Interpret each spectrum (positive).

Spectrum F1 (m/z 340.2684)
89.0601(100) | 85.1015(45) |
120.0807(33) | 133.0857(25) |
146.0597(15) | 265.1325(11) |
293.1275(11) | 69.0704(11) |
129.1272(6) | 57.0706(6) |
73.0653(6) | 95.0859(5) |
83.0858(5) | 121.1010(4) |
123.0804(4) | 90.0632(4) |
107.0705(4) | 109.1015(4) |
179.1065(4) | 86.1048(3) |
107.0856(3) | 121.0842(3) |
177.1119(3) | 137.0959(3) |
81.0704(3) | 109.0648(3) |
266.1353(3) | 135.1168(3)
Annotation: Fragments with one fitting formula: 120.0807 C8H10N+, 89.0601 C4H9O2+, 85.1015 C6H13+, 73.0653 C4H9O+, 69.0704 C5H9+, 57.0706 C4H9+. Possible markers: 120.0807 (phenylalanine immonium), 89.0601 (polyethylene glycol unit). Formula: undetermined. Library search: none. Retention time: 824 s.

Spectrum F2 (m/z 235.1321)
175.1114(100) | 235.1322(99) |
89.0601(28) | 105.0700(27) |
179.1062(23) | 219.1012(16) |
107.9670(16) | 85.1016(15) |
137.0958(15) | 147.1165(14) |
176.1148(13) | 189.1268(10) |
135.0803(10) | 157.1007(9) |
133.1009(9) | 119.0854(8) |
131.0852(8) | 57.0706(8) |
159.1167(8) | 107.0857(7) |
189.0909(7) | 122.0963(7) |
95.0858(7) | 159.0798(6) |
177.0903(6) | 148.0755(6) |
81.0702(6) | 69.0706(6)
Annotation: Fragments with one fitting formula: 159.1167 C12H15+, 147.1165 C11H15+, 133.1009 C10H13+, 131.0852 C10H11+, 119.0854 C9H11+, 107.0857 C8H11+, 105.0700 C8H9+, 95.0858 C7H11+, 89.0601 C4H9O2+, 85.1016 C6H13+, 81.0702 C6H9+, 69.0706 C5H9+, 57.0706 C4H9+. Possible markers: 89.0601 (polyethylene glycol unit). Formula: undetermined. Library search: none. Retention time: 824 s.

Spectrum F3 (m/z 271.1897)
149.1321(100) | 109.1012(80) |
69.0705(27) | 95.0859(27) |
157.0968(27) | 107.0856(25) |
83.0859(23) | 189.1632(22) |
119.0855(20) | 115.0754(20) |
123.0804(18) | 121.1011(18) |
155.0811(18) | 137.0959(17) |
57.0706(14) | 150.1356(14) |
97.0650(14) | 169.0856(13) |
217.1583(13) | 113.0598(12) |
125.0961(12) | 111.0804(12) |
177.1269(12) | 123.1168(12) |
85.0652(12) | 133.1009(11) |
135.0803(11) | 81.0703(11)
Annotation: Fragments with one fitting formula: 149.1321 C11H17+, 125.0961 C8H13O+, 123.1168 C9H15+, 121.1011 C9H13+, 113.0598 C6H9O2+, 111.0804 C7H11O+, 109.1012 C8H13+, 107.0856 C8H11+, 97.0650 C6H9O+, 95.0859 C7H11+, 85.0652 C5H9O+, 83.0859 C6H11+, 81.0703 C6H9+, 69.0705 C5H9+, 57.0706 C4H9+. Formula: undetermined. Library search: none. Retention time: 824 s.

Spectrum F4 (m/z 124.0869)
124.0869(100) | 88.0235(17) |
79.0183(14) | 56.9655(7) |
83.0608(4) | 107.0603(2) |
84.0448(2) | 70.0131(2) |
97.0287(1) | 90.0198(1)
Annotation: Fragments with one fitting formula: 107.0603 C6H7N2+, 83.0608 C4H7N2+. Formula: undetermined. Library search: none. Retention time: 825 s.

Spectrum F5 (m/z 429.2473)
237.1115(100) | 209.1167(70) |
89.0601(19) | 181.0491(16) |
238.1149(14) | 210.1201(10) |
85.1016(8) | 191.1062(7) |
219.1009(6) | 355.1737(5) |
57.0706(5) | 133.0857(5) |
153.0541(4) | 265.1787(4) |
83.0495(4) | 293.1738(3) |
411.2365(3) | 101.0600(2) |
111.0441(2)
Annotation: Fragments with one fitting formula: 89.0601 C4H9O2+, 85.1016 C6H13+, 57.0706 C4H9+. Possible markers: 89.0601 (polyethylene glycol unit). Formula: undetermined. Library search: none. Retention time: 825 s.

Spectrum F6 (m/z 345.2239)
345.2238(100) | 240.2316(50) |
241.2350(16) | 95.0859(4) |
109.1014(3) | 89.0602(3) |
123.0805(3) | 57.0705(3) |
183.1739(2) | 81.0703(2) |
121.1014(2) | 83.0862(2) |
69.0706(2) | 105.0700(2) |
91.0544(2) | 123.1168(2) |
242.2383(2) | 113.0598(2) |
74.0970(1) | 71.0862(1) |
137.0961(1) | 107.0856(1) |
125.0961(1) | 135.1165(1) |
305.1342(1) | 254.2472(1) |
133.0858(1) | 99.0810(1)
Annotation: Fragments with one fitting formula: 123.0805 C8H11O+, 109.1014 C8H13+, 95.0859 C7H11+, 89.0602 C4H9O2+, 57.0705 C4H9+. Formula: undetermined. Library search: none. Retention time: 825 s.

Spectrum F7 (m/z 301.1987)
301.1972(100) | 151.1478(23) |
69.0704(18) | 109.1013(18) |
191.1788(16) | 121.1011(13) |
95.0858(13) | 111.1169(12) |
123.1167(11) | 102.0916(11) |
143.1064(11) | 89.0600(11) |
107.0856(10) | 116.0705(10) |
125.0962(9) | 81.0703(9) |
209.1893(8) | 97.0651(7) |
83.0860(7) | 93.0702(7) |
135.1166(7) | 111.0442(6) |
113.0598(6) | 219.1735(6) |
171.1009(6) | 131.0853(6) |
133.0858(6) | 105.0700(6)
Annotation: Fragments with one fitting formula: 151.1478 C11H19+, 135.1166 C10H15+, 131.0853 C10H11+, 123.1167 C9H15+, 121.1011 C9H13+, 111.1169 C8H15+, 109.1013 C8H13+, 107.0856 C8H11+, 105.0700 C8H9+, 102.0916 C5H12NO+, 97.0651 C6H9O+, 95.0858 C7H11+, 93.0702 C7H9+, 89.0600 C4H9O2+, 83.0860 C6H11+, 81.0703 C6H9+, 69.0704 C5H9+. Possible markers: 89.0600 (polyethylene glycol unit). Formula: undetermined. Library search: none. Retention time: 826 s.

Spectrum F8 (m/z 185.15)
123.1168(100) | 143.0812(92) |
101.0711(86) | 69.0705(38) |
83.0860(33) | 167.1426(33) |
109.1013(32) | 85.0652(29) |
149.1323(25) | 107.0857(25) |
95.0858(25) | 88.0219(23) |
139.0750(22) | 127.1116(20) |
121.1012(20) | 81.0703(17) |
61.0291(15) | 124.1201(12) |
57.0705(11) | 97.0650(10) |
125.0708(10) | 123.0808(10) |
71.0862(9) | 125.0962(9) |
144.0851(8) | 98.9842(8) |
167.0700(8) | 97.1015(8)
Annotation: Formula: undetermined. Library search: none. Retention time: 827 s.

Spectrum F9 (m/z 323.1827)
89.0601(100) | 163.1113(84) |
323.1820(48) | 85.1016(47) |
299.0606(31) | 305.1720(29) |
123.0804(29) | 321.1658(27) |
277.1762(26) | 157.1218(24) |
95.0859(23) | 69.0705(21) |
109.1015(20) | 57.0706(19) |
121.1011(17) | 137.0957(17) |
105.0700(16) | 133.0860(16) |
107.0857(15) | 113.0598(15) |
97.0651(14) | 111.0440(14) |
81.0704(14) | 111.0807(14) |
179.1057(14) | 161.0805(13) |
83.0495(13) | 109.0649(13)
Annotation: Fragments with one fitting formula: 133.0860 C6H13O3+, 121.1011 C9H13+, 113.0598 C6H9O2+, 111.0807 C7H11O+, 109.1015 C8H13+, 109.0649 C7H9O+, 107.0857 C8H11+, 105.0700 C8H9+, 97.0651 C6H9O+, 95.0859 C7H11+, 89.0601 C4H9O2+, 85.1016 C6H13+, 83.0495 C5H7O+, 81.0704 C6H9+, 69.0705 C5H9+, 57.0706 C4H9+. Possible markers: 133.0860 (polyethylene glycol unit), 89.0601 (polyethylene glycol unit). Formula: undetermined. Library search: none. Retention time: 827 s.

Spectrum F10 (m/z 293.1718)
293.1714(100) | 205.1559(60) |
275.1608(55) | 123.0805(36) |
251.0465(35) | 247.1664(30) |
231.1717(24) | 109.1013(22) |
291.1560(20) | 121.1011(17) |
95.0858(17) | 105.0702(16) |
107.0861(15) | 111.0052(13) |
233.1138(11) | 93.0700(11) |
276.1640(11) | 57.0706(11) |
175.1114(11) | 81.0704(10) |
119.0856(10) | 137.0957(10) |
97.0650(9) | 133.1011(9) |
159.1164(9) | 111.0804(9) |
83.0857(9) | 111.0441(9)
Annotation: Fragments with one fitting formula: 123.0805 C8H11O+, 121.1011 C9H13+, 111.0441 C6H7O2+, 109.1013 C8H13+, 107.0861 C8H11+, 97.0650 C6H9O+, 95.0858 C7H11+, 93.0700 C7H9+, 83.0857 C6H11+, 81.0704 C6H9+, 57.0706 C4H9+. Formula: undetermined. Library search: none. Retention time: 828 s.

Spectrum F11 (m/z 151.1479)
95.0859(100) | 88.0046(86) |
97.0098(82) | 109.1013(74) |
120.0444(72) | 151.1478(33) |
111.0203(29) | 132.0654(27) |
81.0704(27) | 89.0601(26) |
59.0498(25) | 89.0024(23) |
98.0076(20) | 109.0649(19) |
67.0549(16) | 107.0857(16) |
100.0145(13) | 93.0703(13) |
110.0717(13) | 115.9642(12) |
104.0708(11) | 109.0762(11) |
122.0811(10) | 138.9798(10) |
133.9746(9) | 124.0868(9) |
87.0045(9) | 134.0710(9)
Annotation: Fragments with one fitting formula: 109.1013 C8H13+, 107.0857 C8H11+, 95.0859 C7H11+, 93.0703 C7H9+, 81.0704 C6H9+, 67.0549 C5H7+. Formula: undetermined. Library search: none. Retention time: 829 s.

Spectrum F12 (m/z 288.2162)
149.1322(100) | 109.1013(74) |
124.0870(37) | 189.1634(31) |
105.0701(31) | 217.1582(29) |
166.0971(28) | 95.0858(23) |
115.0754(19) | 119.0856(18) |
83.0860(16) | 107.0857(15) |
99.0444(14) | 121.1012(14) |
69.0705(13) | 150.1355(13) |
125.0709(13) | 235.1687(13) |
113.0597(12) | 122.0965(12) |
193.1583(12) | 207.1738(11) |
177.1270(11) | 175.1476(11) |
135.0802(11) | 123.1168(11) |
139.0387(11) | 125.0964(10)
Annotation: Fragments with one fitting formula: 125.0964 C8H13O+, 124.0870 C6H10N3+, 123.1168 C9H15+, 115.0754 C6H11O2+, 113.0597 C6H9O2+, 109.1013 C8H13+, 99.0444 C5H7O2+, 95.0858 C7H11+, 83.0860 C6H11+, 69.0705 C5H9+. Formula: undetermined. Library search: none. Retention time: 829 s.

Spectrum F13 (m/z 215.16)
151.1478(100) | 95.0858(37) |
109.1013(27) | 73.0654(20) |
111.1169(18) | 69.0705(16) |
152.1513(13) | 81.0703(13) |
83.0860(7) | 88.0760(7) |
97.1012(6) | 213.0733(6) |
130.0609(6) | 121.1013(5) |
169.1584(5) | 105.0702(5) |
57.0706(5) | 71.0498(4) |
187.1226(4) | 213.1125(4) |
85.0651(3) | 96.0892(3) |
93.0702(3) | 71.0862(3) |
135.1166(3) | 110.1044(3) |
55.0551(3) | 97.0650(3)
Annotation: Fragments with one fitting formula: 83.0860 C6H11+, 81.0703 C6H9+, 69.0705 C5H9+. Formula: undetermined. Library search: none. Retention time: 831 s.

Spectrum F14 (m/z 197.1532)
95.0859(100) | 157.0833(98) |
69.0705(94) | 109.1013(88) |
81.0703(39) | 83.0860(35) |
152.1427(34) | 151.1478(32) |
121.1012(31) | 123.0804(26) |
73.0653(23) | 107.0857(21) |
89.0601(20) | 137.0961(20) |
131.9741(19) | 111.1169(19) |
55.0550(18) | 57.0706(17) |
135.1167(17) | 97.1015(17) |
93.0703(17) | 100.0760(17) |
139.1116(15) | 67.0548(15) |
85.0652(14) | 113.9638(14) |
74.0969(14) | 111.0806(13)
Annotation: Fragments with one fitting formula: 151.1478 C11H19+, 135.1167 C10H15+, 121.1012 C9H13+, 111.1169 C8H15+, 111.0806 C7H11O+, 109.1013 C8H13+, 107.0857 C8H11+, 97.1015 C7H13+, 95.0859 C7H11+, 93.0703 C7H9+, 89.0601 C4H9O2+, 85.0652 C5H9O+, 83.0860 C6H11+, 81.0703 C6H9+, 74.0969 C4H12N+, 73.0653 C4H9O+, 69.0705 C5H9+, 67.0548 C5H7+, 57.0706 C4H9+, 55.0550 C4H7+. Possible markers: 89.0601 (polyethylene glycol unit). Formula: undetermined. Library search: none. Retention time: 831 s.

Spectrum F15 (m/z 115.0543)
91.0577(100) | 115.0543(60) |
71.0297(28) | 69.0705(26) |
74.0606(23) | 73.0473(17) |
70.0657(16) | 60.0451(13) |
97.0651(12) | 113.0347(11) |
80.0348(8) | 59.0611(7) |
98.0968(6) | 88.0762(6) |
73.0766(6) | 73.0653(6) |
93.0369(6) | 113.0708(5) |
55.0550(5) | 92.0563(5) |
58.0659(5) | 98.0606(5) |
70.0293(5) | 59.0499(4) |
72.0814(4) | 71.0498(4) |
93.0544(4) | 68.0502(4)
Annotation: Formula: undetermined. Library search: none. Retention time: 831 s.

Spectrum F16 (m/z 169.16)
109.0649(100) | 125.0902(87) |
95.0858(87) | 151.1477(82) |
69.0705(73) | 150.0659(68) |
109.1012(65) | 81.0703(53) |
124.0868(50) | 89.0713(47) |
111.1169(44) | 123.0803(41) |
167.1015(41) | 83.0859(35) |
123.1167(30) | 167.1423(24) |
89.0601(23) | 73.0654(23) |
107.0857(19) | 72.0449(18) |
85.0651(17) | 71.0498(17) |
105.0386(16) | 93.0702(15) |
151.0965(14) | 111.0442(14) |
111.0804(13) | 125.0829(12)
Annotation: Fragments with one fitting formula: 123.1167 C9H15+, 111.1169 C8H15+, 109.1012 C8H13+, 95.0858 C7H11+, 85.0651 C5H9O+, 83.0859 C6H11+, 81.0703 C6H9+, 73.0654 C4H9O+, 71.0498 C4H7O+, 69.0705 C5H9+. Formula: undetermined. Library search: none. Retention time: 831 s.

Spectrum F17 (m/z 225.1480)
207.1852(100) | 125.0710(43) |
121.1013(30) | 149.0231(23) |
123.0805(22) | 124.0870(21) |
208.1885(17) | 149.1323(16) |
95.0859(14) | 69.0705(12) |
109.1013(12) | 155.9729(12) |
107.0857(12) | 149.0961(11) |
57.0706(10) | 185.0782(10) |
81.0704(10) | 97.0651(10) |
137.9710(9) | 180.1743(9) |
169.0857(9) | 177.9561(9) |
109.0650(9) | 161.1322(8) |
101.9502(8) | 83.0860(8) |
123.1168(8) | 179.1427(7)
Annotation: Fragments with one fitting formula: 161.1322 C12H17+, 149.1323 C11H17+, 123.1168 C9H15+, 123.0805 C8H11O+, 121.1013 C9H13+, 109.1013 C8H13+, 109.0650 C7H9O+, 107.0857 C8H11+, 97.0651 C6H9O+, 95.0859 C7H11+, 83.0860 C6H11+, 81.0704 C6H9+, 69.0705 C5H9+, 57.0706 C4H9+. Formula: undetermined. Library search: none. Retention time: 832 s.

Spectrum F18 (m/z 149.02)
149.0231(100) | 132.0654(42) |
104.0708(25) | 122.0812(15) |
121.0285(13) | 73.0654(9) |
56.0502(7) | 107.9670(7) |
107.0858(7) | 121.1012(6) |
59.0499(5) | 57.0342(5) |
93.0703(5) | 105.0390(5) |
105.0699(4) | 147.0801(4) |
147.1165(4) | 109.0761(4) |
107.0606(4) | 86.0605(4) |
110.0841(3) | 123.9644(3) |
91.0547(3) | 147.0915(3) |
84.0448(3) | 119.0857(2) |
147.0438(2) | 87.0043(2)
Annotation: Fragments with one fitting formula: 57.0342 C3H5O+. Formula: undetermined. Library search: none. Retention time: 833 s.

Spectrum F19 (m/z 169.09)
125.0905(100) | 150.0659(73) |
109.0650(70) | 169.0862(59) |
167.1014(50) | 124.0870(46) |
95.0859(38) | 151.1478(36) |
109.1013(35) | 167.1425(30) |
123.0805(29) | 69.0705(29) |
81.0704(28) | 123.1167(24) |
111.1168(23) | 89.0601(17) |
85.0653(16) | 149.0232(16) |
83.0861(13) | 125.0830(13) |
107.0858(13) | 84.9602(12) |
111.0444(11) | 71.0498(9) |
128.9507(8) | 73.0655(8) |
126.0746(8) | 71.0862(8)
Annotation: Fragments with one fitting formula: 123.1167 C9H15+. Formula: undetermined. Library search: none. Retention time: 834 s.

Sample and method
Source: Nostoc punctiforme
Mass spectrometer: Q Exactive
Preparation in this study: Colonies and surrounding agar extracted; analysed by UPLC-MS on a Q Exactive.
Strain: ATCC 29133 (PCC 73102)
Extract: colony and surrounding agar
Medium: BG110 agar (no nitrogen)
Genotype: wild type
Data set: Nostoc punctiforme ATCC 29133
